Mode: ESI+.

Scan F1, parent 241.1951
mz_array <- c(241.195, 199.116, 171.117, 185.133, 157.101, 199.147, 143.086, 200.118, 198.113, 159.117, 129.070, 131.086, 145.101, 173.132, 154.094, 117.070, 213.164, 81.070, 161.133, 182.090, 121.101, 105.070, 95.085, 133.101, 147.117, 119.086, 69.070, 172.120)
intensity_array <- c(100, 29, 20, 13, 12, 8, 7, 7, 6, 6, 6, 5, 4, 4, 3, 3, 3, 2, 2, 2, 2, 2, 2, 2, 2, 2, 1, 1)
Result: Ion formula C18H25+; adduct and structure open. Elutes at 5.4 min.
Peak formulas, by exact mass: 241.195: precursor; 213.164: C16H21+; 185.133: C14H17+; 173.132: C13H17+; 171.117: C13H15+; 161.133: C12H17+; 159.117: C12H15+; 157.101: C12H13+; 147.117: C11H15+; 145.101: C11H13+; 143.086: C11H11+; 133.101: C10H13+; 131.086: C10H11+; 129.070: C10H9+; 121.101: C9H13+; 119.086: C9H11+; 117.070: C9H9+; 105.070: C8H9+; 95.085: C7H11+; 81.070: C6H9+; 69.070: C5H9+
Candidates for C18H24 [M+H]+, with the chance of each: octadeca-1,3,5,7,9,11,13-heptaene, C=CC=CC=CC=CC=CC=CC=CCCCC, p=0.07; not listed, p=0.93

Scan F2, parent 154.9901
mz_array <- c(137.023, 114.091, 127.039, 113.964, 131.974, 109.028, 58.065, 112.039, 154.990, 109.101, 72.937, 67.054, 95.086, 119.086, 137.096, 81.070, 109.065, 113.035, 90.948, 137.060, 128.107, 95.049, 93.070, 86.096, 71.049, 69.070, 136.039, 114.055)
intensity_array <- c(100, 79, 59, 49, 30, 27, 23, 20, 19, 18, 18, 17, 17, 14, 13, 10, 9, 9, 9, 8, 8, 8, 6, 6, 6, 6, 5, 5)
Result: Reads as iron adduct ion (FeC4H7N2O+). A better scan would help confirm this. Elutes at 5.5 min.

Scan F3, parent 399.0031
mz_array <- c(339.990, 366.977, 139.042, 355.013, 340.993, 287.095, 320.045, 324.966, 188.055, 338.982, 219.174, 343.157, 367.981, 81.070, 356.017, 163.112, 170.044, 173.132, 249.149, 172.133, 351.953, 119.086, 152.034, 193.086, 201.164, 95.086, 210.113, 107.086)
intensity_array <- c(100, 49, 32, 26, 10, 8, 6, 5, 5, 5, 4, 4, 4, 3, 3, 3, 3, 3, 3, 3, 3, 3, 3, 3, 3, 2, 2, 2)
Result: Ion C17H13Cl2O7+, likely [M+H]+ of C17H12Cl2O7; structure open. A better scan would help confirm this. Elutes at 5.5 min.
Peak formulas, by exact mass: 366.977: C16H9Cl2O6+; 355.013: C16H13Cl2O5+; 339.990: C15H10Cl2O5+•; 338.982: C15H9Cl2O5+; 324.966: C14H7Cl2O5+
Candidates for C17H12Cl2O7 [M+H]+, with the chance of each: Geodin, COC(=O)C1=CC(=O)C=C(OC)C12Oc1c(Cl)c(C)c(Cl)c(O)c1C2=O, p=0.24; COC(=O)C1=CC(=O)C=C(C)C12Oc1c(Cl)c(OC)c(Cl)c(O)c1C2=O (in silico), p=0.04; not listed, p=0.72

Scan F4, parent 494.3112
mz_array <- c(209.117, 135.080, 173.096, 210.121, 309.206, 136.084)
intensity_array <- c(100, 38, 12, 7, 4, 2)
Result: Likely CCCCOCCOCC(O)COc1ccc(C(C)(C)c2ccc(OCC(O)CO)cc2)cc1 (C27H40O7, [M+NH4]+). Elutes at 5.7 min.
Peak formulas, by exact mass: 309.206: C18H29O4+; 209.117: C12H17O3+ (piece *C(C)(C)c1ccc(OCC(O)CO)cc1); 173.096: C12H13O+; 135.080: C9H11O+
Candidates for C27H40O7 [M+NH4]+, with the chance of each: CCCCOCCOCC(O)COc1ccc(C(C)(C)c2ccc(OCC(O)CO)cc2)cc1, p=0.78; not listed, p=0.22

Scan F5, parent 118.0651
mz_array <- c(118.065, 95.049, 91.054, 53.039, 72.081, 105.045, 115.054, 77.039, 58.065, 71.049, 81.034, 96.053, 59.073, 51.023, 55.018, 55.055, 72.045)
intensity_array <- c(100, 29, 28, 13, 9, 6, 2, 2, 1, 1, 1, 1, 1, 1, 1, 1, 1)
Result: Ion formula C8H8N+; adduct and structure open. Elutes at 5.4 min.

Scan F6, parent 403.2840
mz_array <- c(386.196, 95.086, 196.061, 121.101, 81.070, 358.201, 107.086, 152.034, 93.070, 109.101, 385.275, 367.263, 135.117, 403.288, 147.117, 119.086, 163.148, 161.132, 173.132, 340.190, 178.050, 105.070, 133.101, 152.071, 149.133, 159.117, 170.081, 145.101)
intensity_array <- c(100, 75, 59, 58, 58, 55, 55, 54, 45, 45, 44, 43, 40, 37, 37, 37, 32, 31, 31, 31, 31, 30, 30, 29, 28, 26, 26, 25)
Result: Ion formula C25H39O4+; adduct and structure open. Elutes at 5.6 min.
Peak formulas, by exact mass: 403.288: precursor; 385.275: C25H37O3+; 367.263: C25H35O2+; 173.132: C13H17+; 163.148: C12H19+; 161.132: C12H17+; 159.117: C12H15+; 149.133: C11H17+; 147.117: C11H15+; 145.101: C11H13+; 135.117: C10H15+; 133.101: C10H13+; 121.101: C9H13+; 119.086: C9H11+; 109.101: C8H13+; 107.086: C8H11+; 105.070: C8H9+; 95.086: C7H11+; 93.070: C7H9+; 81.070: C6H9+

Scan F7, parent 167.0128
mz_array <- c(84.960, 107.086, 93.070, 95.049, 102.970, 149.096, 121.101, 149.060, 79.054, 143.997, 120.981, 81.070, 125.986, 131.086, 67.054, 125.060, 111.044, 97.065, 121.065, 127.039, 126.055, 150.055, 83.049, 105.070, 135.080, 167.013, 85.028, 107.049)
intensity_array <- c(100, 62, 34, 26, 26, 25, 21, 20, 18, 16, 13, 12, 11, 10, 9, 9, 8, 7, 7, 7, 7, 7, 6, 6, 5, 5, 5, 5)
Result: Reads as calcium adduct ion (CaC5H7N2O2+). A better scan would help confirm this. Elutes at 5.7 min.

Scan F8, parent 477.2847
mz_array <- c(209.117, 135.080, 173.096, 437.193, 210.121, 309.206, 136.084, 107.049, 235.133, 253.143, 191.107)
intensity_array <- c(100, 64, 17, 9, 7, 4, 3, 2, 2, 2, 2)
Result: Likely CCCCOCCOCC(O)COc1ccc(C(C)(C)c2ccc(OCC(O)CO)cc2)cc1 (C27H40O7, [M+H]+). Likely class: Benzene and substituted derivatives. Elutes at 5.7 min.
Peak formulas, by exact mass: 309.206: C18H29O4+; 209.117: C12H17O3+ (piece *C(C)(C)c1ccc(OCC(O)CO)cc1); 173.096: C12H13O+; 135.080: C9H11O+
Candidates for C27H40O7 [M+H]+, with the chance of each: CCCCOCCOCC(O)COc1ccc(C(C)(C)c2ccc(OCC(O)CO)cc2)cc1, p=0.74; not listed, p=0.26

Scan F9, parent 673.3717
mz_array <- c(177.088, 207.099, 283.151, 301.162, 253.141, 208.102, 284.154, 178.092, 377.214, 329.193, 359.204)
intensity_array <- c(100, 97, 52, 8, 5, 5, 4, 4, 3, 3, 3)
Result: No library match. Candidate ion formulas, none certain: C39H54NaO8+ (91% of fragment height). Elutes at 5.7 min.

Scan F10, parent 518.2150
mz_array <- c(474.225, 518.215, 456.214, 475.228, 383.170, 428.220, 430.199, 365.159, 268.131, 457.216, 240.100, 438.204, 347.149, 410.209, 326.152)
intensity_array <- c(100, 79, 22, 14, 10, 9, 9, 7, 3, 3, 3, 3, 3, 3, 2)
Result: Ion C28H33NNaO7+, likely [M+Na]+ of C28H33NO7; structure open. Likely class: Cytochalasans. Elutes at 5.4 min.
Peak formulas, by exact mass: 518.215: precursor; 474.225: C27H33NNaO5+; 456.214: C27H31NNaO4+; 430.199: C25H29NNaO4+; 428.220: C26H31NNaO3+; 365.159: C19H25O7+
Candidates for C28H33NO7 [M+Na]+, with the chance of each: Cytochalasine, CC1CC=CC2C3OC3(C)C(C)C3C(Cc4ccccc4)NC(=O)C23OC(=O)OC=CC(C)(O)C1=O, p=0.30; CC1=C2C(Cc3ccccc3)NC(=O)C23OC(=O)OC=CC(C)(O)C(=O)C(C)CC=CC3C(O)C1C, p=0.24; not listed, p=0.46

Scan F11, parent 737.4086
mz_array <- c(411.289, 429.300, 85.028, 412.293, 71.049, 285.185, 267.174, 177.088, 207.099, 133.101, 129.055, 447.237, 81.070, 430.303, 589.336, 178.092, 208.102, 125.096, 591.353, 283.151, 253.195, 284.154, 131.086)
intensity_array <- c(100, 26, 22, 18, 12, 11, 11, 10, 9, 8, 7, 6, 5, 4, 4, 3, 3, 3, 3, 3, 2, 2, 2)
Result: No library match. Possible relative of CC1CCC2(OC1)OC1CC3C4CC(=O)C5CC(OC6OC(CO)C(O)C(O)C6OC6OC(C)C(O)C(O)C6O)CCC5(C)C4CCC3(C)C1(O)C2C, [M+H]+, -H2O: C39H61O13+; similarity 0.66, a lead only. No formula scored well. By mass alone: 133.101 C10H13+, 129.055 C6H9O3+, 85.028 C4H5O2+, 81.070 C6H9+, 71.049 C4H7O+. Elutes at 5.5 min.

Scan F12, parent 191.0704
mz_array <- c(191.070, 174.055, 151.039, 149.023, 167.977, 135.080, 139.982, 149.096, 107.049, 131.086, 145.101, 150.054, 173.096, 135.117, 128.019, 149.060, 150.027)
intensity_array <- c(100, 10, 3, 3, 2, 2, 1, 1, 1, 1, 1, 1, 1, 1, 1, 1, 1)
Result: Reads as calcium adduct ion (CaC5H15N2O3+). Elutes at 5.7 min.

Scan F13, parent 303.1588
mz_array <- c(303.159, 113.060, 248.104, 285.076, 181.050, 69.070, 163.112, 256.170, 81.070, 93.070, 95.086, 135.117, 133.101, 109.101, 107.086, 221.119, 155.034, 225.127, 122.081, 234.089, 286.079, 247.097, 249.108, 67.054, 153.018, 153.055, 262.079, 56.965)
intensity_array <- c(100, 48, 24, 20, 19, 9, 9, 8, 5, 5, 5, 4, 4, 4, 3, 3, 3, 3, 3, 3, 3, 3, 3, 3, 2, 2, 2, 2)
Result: Ion C18H23O4+, likely [M+H]+ of C18H22O4; structure open. Elutes at 5.6 min.
Peak formulas, by exact mass: 303.159: precursor; 248.104: C14H16O4+•; 247.097: C14H15O4+; 225.127: C16H17O+; 181.050: C9H9O4+; 163.112: C11H15O+; 155.034: C7H7O4+; 153.055: C8H9O3+; 153.018: C7H5O4+; 135.117: C10H15+; 133.101: C10H13+; 113.060: C6H9O2+; 109.101: C8H13+; 107.086: C8H11+; 95.086: C7H11+; 93.070: C7H9+; 81.070: C6H9+; 69.070: C5H9+; 67.054: C5H7+
Candidates for C18H22O4 [M+H]+, with the chance of each: Solanapyrone A, COc1cc(C2C(C)C=CC3CCCCC32)oc(=O)c1C=O, p=0.15; prosolanapyrone III, CC=CC=CCCCCC=Cc1cc(OC)c(C=O)c(=O)o1, p=0.10; C=C1CCC(=C(C)C)CC1CC1=C(O)C(=O)C(OC)=CC1=O, p=0.04; not listed, p=0.71

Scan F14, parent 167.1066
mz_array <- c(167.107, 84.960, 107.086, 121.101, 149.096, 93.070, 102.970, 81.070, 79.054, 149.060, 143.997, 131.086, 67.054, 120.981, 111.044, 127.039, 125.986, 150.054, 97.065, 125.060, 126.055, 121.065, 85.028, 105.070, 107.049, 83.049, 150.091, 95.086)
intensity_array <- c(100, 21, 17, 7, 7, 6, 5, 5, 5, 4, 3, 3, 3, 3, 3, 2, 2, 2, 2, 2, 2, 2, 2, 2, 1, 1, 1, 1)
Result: Ion formula C10H15O2+; adduct and structure open. Elutes at 5.4 min.
Peak formulas, by exact mass: 167.107: precursor; 149.096: C10H13O+; 131.086: C10H11+; 125.060: C7H9O2+; 121.101: C9H13+; 121.065: C8H9O+; 111.044: C6H7O2+; 107.086: C8H11+; 107.049: C7H7O+; 105.070: C8H9+; 97.065: C6H9O+; 95.086: C7H11+; 93.070: C7H9+; 85.028: C4H5O2+; 83.049: C5H7O+; 81.070: C6H9+; 79.054: C6H7+; 67.054: C5H7+

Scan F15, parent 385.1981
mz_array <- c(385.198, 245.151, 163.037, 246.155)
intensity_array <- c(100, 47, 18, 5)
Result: Ion C21H30NaO5+, likely [M+Na]+ of C21H30O5; structure open. Elutes at 5.4 min.
Peak formulas, by exact mass: 385.198: precursor; 245.151: C14H22NaO2+; 163.037: C7H8NaO3+
Candidates for C21H30O5 [M+Na]+, with the chance of each: Talarolutin A, CC1CC(=O)C2=C(O1)OC1(C)CCC3C(C)(C)C(O)CC(=O)C3(C)C1C2, p=0.06; CC1CC(=O)C2=C(O1)OC1(C)CCC3(O)C(C)(C)CCC(=O)C3(C)C1C2, p=0.04; not listed, p=0.90

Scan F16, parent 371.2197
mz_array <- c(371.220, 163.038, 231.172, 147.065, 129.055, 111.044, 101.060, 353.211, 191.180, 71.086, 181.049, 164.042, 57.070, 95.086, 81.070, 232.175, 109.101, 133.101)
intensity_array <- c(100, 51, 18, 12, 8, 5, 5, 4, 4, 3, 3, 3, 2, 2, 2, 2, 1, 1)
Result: Ion C21H32NaO4+, likely [M+Na]+ of C21H32O4; structure open. Elutes at 5.5 min.

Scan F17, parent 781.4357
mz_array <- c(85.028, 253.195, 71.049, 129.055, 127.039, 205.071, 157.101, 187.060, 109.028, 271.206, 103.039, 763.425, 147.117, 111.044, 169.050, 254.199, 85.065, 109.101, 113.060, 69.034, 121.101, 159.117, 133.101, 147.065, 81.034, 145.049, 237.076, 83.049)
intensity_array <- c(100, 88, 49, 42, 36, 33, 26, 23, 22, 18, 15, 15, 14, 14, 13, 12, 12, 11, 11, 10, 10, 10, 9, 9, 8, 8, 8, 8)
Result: Ion C41H65O14+, likely [M+H]+ of C41H64O14; structure open. Likely class: Steroids and steroid derivatives. Elutes at 5.7 min.
Peak formulas, by exact mass: 763.425: C41H63O13+; 271.206: C19H27O+; 253.195: C19H25+; 237.076: C12H13O5+; 205.071: C8H13O6+; 187.060: C8H11O5+; 169.050: C8H9O4+; 159.117: C12H15+; 157.101: C12H13+; 147.117: C11H15+; 147.065: C6H11O4+; 145.049: C6H9O4+; 133.101: C10H13+; 129.055: C6H9O3+; 127.039: C6H7O3+; 121.101: C9H13+; 113.060: C6H9O2+; 111.044: C6H7O2+; 109.101: C8H13+; 109.028: C6H5O2+; 103.039: C4H7O3+; 85.065: C5H9O+; 85.028: C4H5O2+; 83.049: C5H7O+; 81.034: C5H5O+; 71.049: C4H7O+; 69.034: C4H5O+

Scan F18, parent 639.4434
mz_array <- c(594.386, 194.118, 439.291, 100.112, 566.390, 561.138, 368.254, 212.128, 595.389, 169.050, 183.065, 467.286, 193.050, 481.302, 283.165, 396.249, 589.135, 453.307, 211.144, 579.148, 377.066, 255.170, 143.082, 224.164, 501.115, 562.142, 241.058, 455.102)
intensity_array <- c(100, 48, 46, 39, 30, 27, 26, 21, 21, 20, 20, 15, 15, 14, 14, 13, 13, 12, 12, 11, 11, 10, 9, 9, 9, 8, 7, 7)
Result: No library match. Candidate ion formulas, none certain: C32H59N6O7+ (83% of fragment height). Losses from the precursor: C2H7N to 594.386. By mass alone: 169.050 C8H9O4+, 143.082 C6H11N2O2+, 100.112 C6H14N+. Elutes at 5.6 min.

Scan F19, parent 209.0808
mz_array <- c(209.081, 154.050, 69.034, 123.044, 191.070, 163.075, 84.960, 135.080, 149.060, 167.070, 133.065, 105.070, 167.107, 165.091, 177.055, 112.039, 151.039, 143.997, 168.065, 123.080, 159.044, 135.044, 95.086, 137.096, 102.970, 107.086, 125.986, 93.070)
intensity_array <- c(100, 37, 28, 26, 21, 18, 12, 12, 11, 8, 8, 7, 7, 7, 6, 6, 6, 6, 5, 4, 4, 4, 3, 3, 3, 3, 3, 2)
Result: Ion formula C11H13O4+; adduct and structure open. May be an in-source fragment. Elutes at 5.5 min.
Peak formulas, by exact mass: 209.081: precursor; 191.070: C11H11O3+; 177.055: C10H9O3+; 167.070: C9H11O3+; 165.091: C10H13O2+; 163.075: C10H11O2+; 159.044: C10H7O2+; 151.039: C8H7O3+; 149.060: C9H9O2+; 137.096: C9H13O+; 135.080: C9H11O+; 135.044: C8H7O2+; 133.065: C9H9O+; 123.080: C8H11O+; 123.044: C7H7O2+; 107.086: C8H11+; 105.070: C8H9+; 95.086: C7H11+; 93.070: C7H9+; 69.034: C4H5O+

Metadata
Species: Alternaria
Acquired on: Q Exactive
Preparation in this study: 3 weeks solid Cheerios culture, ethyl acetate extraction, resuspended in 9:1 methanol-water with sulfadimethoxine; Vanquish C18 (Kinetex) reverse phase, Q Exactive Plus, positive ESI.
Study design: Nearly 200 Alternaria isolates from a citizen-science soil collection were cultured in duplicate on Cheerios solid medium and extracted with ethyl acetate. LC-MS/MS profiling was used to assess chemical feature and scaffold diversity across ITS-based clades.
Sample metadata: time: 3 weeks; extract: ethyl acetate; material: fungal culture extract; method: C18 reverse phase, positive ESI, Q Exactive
Data set: Chemical and Genetic Fungal Diversity
